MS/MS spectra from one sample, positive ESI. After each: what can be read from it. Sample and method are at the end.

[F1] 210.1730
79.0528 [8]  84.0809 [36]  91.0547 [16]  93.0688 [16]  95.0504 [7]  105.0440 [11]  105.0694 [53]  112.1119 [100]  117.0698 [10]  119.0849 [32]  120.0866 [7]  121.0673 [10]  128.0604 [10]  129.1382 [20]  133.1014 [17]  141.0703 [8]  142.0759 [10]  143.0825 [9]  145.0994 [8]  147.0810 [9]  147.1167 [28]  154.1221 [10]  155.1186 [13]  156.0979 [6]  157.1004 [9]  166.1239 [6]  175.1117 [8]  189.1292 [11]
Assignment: No confident formula. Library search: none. tR 224 s.

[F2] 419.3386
112.1128 [6] [C7H14N+]  129.1371 [5]  133.1022 [2]  137.0979 [2]  138.0914 [3] [C8H12NO+]  139.0993 [3]  147.1178 [2]  161.0954 [2]  166.1234 [3] [C10H16NO+]  192.1370 [3]  232.1704 [6] [C15H22NO+]  246.1841 [3]  255.0650 [3]  257.0787 [4]  273.1955 [9] [C17H25N2O+]  274.1811 [8] [C17H24NO2+]  275.1810 [2]  291.2034 [3]  303.2137 [3]  330.2552 [12]  331.2410 [15]  332.2415 [3]  345.2583 [2]  348.2653 [65] [C20H34N3O2+]  349.2674 [16]  401.3276 [13] [C24H41N4O+]  402.3155 [7]  419.3386 [100] [precursor]
Assignment: C24H43N4O2+; most likely C24H42N4O2 as [M+H]+. No structure assigned. Estimated probability 0.80. tR 224 s.

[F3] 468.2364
97.0267 [2]  104.1062 [18] [C5H14NO+]  124.9994 [4] [C2H6O4P+]  127.0393 [2]  129.1015 [4]  147.1171 [3]  182.0262 [3]  184.0737 [100] [C5H15NO4P+]  263.0829 [2]  285.1680 [2]  450.2216 [5]  468.2371 [20] [precursor]
Assignment: A weak lead: LPC 12:2;O2, C20H38NO9P, [M+H]+. Estimated probability 0.73. tR 260 s.

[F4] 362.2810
72.0812 [3] [C4H10N+]  84.0806 [3] [C5H10N+]  107.0849 [2] [C8H11+]  112.1115 [9] [C7H14N+]  129.1388 [4] [C7H17N2+]  138.0911 [3] [C8H12NO+]  138.1162 [2]  139.0990 [24]  140.1037 [3]  147.1164 [2] [C11H15+]  153.1147 [1]  189.1263 [2]  192.1389 [2] [C12H18NO+]  206.1547 [3] [C13H20NO+]  246.1846 [2] [C16H24NO+]  273.1970 [10] [C17H25N2O+]  274.1814 [6]  275.2125 [9] [C17H27N2O+]  276.1967 [6] [C17H26NO2+]  287.2122 [4] [C18H27N2O+]  289.2266 [2] [C18H29N2O+]  291.2068 [6] [C17H27N2O2+]  293.2230 [4] [C17H29N2O2+]  344.2697 [16] [C21H34N3O+]  345.2558 [13]  346.2855 [11]  347.2722 [9]  362.2810 [100] [precursor]
Assignment: Tentative composition C21H36N3O2+. Estimated probability 0.80. tR 268 s.

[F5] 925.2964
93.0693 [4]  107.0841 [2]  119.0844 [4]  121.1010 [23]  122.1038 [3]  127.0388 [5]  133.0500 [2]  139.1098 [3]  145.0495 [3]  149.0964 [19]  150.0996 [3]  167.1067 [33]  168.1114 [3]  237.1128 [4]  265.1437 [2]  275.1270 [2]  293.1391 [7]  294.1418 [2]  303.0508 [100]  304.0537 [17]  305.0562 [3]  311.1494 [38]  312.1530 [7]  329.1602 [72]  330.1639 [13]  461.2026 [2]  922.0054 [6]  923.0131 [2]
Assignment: Small ions: 149.0964 C10H13O+, 127.0388 C6H7O3+, 121.1010 C9H13+. No confident formula. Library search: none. tR 244 s.

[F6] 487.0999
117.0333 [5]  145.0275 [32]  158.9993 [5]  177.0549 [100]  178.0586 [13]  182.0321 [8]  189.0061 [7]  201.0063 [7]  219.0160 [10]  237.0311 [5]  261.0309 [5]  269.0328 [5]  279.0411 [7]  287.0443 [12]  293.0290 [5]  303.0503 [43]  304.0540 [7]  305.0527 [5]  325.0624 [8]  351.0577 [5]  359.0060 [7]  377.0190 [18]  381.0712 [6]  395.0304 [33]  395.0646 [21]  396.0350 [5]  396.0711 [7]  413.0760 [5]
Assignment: Candidate ion formulas, none certain: C14H25N4O11P2+ (score 0.61, explains 100%). The first would be C14H24N4O11P2 as [M+H]+. If C14H25N4O11P2+: assigned ions: 396.0711 C12H20N3O8P2+, 303.0503 C7H17N2O7P2+, 287.0443 C8H17O7P2+, 219.0160 C6H8N2O5P+, 201.0063 C6H6N2O4P+, 189.0061 C5H6N2O4P+, 182.0321 C3H9N3O4P+. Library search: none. tR 234 s.

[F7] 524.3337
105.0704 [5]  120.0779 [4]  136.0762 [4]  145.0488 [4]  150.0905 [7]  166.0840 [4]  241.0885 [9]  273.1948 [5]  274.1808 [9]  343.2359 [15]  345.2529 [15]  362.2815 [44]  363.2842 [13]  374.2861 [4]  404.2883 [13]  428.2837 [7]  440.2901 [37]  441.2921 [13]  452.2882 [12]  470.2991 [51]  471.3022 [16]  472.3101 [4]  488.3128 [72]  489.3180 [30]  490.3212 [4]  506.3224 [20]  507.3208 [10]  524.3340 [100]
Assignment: Precursor loses H2O to 506.3224, 2 H2O to 488.3128. Candidate ion formulas, none certain: C27H46N3O7+ (score 0.59, explains 78%). The first would be C27H45N3O7 as [M+H]+. If C27H46N3O7+: assigned ions: 506.3224 C27H44N3O6+, 488.3128 C27H42N3O5+, 440.2901 C26H38N3O3+, 345.2529 C21H33N2O2+, 274.1808 C17H24NO2+, 150.0905 C9H12NO+, 145.0488 C6H9O4+, 136.0762 C8H10NO+, 105.0704 C8H9+. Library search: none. tR 253 s.

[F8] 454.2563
86.0956 [11] [C5H12N+]  104.1068 [24] [C5H14NO+]  109.1004 [12] [C8H13+]  121.1005 [6] [C9H13+]  125.0001 [9] [C2H6O4P+]  127.0400 [7]  133.0995 [10]  135.1159 [17] [C10H15+]  151.1119 [5] [C10H15O+]  151.1444 [6]  175.1499 [8]  184.0732 [100] [C5H15NO4P+]  185.0772 [12]  191.1412 [8]  193.1593 [21] [C13H21O+]  209.1545 [5] [C13H21O2+]  211.1712 [17]  227.1756 [14]  271.1906 [6] [C15H27O4+]  384.2669 [10]  454.2531 [28] [precursor]
Assignment: Likely the lipid PC 12:0 (C20H40NO8P, [M+H]+). Estimated probability 0.73. tR 262 s.

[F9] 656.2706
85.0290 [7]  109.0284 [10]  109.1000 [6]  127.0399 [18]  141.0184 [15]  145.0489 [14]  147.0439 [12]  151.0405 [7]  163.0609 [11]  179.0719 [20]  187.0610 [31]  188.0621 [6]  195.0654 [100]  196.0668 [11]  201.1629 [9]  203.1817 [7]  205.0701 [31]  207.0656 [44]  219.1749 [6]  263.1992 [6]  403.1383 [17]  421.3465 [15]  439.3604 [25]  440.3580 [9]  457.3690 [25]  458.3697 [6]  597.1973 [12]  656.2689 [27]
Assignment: Precursor loses C3H9N to 597.1973. Small ions: 141.0184 C6H5O4+, 109.0284 C6H5O2+, 85.0290 C4H5O2+. No confident formula. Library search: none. tR 272 s.

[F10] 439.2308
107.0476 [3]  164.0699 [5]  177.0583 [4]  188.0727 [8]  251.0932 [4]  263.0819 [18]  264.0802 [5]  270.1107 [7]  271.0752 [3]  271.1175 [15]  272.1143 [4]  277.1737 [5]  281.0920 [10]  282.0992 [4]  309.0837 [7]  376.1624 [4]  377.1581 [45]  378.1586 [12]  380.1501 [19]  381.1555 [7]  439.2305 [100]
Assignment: Tentative composition C21H36NaO8+. A better scan would help confirm this. tR 272 s.

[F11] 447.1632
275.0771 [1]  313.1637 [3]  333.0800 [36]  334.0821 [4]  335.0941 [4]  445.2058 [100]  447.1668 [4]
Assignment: Tentative composition C21H28NaO9+. This ion alone may not settle the call. Much of the strong signal is not assigned to this ion. tR 257 s.

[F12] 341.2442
72.0815 [22] [C4H10N+]  98.0606 [12] [C5H8NO+]  105.0691 [10] [C8H9+]  107.0861 [11] [C8H11+]  109.0645 [10] [C7H9O+]  119.0850 [11] [C9H11+]  121.0631 [11]  133.1001 [14]  147.1168 [35] [C11H15+]  168.1386 [11] [C10H18NO+]  175.1110 [28] [C12H15O+]  189.1283 [23]  191.1427 [10] [C13H19O+]  206.1542 [14] [C13H20NO+]  217.1215 [18]  262.2171 [38] [C17H28NO+]  263.2177 [12]  264.1975 [23]  279.2436 [14] [C17H31N2O+]  280.2286 [11]  281.2254 [11]  288.1915 [10]  305.2232 [17] [C18H29N2O2+]  306.2086 [32]  323.2354 [13]  324.2176 [100] [C18H30NO4+]  325.2216 [20]  341.2438 [80] [precursor]
Assignment: Tentative composition C18H33N2O4+. Estimated probability 0.80. tR 231 s.

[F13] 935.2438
127.0386 [3]  133.0497 [1]  145.0283 [2]  177.0547 [100] [C10H9O3+]  178.0584 [11]  179.0607 [1]  195.0655 [7] [C10H11O4+]  261.0761 [2]  303.0502 [54] [C15H11O7+]  304.0540 [8]  305.0557 [1]  321.0971 [24] [C16H17O7+]  322.1006 [4]  339.1079 [98] [C16H19O8+]  340.1110 [18]  341.1134 [3]  471.1494 [2]
Assignment: Tentatively COc1cc(C=CC(=O)OCC2OC(OC3C(Oc4c(-c5ccc(O)c(O)c5)oc5cc(OC6OC(CO)C(O)C(O)C6O)cc(O)c5c4=O)OCC(O)C3O)C(O)C(O)C2O)ccc1O or a related isomer (C42H46O24, [M+H]+). Likely class: Flavonoids. Estimated probability 0.52. tR 232 s.
Candidates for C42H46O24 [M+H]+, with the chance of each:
COc1cc(C=CC(=O)OCC2OC(OC3C(Oc4c(-c5ccc(O)c(O)c5)oc5cc(OC6OC(CO)C(O)C(O)C6O)cc(O)c5c4=O)OCC(O)C3O)C(O)C(O)C2O)ccc1O: 0.10
COc1cc(C=CC(=O)OCC2OC(Oc3c(-c4ccc(O)c(O)c4)oc4cc(OC5OC(CO)C(O)C(O)C5O)cc(O)c4c3=O)C(OC3OCC(O)C(O)C3O)C(O)C2O)ccc1O (in silico): 0.03
other: 0.87

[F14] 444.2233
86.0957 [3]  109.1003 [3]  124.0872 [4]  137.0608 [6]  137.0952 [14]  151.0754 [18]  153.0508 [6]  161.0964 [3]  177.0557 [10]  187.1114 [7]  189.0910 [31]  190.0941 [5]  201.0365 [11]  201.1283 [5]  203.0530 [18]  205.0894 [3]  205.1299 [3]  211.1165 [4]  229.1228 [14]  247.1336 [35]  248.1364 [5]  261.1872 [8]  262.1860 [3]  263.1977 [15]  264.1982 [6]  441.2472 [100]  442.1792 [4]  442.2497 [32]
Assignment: Tentative composition C21H34NO9+. Much of the strong signal is not assigned to this ion. tR 254 s.

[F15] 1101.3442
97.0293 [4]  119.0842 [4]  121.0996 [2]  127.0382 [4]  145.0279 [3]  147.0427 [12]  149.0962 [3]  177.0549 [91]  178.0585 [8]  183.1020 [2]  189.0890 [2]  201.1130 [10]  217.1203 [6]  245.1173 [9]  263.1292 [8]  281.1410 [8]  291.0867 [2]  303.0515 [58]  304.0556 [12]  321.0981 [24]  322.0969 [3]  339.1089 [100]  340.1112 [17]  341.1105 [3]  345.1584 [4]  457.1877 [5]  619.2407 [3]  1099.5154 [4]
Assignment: Tentative composition C52H61O26+. This ion alone may not settle the call. tR 272 s.

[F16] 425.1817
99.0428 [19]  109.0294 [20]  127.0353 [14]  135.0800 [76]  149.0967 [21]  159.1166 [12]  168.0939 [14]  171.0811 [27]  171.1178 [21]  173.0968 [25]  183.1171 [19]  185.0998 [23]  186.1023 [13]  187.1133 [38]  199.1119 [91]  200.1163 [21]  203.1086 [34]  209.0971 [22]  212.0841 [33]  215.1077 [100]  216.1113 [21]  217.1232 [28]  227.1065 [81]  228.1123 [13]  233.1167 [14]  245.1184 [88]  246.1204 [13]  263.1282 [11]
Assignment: Precursor loses C6H10O5 to 263.1282, C6H12O6 to 245.1184. Small ions: 159.1166 C12H15+, 149.0967 C10H13O+. No confident formula. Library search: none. tR 257 s.

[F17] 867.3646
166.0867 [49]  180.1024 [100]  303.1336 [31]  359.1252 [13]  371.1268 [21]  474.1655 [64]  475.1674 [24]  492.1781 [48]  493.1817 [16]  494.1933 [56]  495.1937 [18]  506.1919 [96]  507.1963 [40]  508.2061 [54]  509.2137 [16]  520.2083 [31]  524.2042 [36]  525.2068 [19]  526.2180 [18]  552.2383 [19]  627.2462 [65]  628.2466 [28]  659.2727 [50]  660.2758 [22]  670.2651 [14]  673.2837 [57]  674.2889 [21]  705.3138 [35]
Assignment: Small ions: 166.0867 C9H12NO2+. No confident formula. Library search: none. tR 273 s.

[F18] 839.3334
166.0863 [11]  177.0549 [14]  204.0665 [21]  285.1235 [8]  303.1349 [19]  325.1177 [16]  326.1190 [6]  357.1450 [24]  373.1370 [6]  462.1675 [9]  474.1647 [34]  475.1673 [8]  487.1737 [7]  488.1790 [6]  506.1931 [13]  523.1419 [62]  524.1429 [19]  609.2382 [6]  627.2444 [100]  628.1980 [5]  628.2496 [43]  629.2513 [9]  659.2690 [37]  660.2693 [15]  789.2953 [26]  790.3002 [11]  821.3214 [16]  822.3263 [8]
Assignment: Precursor loses H2O to 821.3214, C6H12O6 to 659.2690. No confident formula. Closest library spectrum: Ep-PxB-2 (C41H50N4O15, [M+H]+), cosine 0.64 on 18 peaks; too weak to name it. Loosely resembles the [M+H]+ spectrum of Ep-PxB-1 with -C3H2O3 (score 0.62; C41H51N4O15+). tR 250 s.

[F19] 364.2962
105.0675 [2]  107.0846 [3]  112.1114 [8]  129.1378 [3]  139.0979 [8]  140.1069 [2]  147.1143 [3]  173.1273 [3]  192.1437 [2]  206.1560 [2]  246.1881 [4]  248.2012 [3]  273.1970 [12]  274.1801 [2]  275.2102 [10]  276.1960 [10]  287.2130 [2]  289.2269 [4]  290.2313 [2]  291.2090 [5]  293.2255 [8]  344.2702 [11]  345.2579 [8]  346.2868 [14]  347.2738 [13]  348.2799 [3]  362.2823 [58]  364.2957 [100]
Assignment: Small ions: 139.0979 C6H11N4+, 112.1114 C7H14N+. No confident formula. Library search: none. tR 271 s.

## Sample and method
Source given for the study: food metagenome
MS platform: maXis
Study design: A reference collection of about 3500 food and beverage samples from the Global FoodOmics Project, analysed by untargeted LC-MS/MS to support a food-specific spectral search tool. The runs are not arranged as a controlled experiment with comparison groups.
Material: food and beverage
Extract: ethanol
Method: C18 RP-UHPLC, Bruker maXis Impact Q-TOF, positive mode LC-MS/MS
Dataset: Global Foodomics dataset 3500
Tags: food
MassIVE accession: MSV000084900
